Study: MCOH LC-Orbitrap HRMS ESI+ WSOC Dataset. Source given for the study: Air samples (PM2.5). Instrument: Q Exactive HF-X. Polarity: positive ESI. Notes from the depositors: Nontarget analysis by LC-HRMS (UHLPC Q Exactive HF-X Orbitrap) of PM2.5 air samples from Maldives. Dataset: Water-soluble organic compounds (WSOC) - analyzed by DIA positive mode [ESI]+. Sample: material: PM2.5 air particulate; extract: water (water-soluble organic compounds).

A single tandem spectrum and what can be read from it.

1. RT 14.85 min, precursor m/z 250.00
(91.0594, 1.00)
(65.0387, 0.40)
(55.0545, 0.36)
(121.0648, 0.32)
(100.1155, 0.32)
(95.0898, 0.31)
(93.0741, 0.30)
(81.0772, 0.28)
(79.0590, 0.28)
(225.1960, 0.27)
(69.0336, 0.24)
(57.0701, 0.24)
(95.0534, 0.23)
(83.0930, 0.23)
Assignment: Reads as siloxane background ion. This scan alone may not settle the call. (p = 0.93)
